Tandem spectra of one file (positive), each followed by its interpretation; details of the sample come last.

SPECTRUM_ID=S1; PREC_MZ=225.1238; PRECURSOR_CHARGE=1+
161.108;41 <C10H13N2+>
207.113;100 <C11H15N2O2+>
225.124;23 <C11H17N2O3+ (precursor)>
//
Likely formula C11H16N2O3 ([M+H]+, ion C11H17N2O3+). A better scan would help confirm this. Retention 2.2 min.

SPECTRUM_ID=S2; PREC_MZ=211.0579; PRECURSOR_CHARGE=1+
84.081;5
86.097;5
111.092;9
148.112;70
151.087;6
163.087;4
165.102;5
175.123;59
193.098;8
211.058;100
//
Ion formula probably C8H12NaO5+. This ion alone may not settle the call. Retention 2.2 min.

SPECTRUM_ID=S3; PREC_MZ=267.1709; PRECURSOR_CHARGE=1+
137.060;48 <C8H9O2+>
179.070;21 <C10H11O3+>
250.144;100 <C14H20NO3+>
267.170;76 <C14H23N2O3+ (precursor)>
//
Likely COc1cc(CCC(=O)NCCCCN)ccc1O (C14H22N2O3, [M+H]+). Likely class: Phenols. Retention 2.3 min.
Ranked candidates for C14H22N2O3 [M+H]+: COc1cc(CCC(=O)NCCCCN)ccc1O, p=0.72; other, p=0.28

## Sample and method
Source: Mus musculus
Acquired on: Q Exactive
Study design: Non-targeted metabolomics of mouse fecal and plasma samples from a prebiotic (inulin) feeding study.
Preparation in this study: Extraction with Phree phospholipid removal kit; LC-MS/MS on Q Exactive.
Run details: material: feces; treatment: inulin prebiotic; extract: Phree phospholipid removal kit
Title: Plasma and Fecal Samples
Accession: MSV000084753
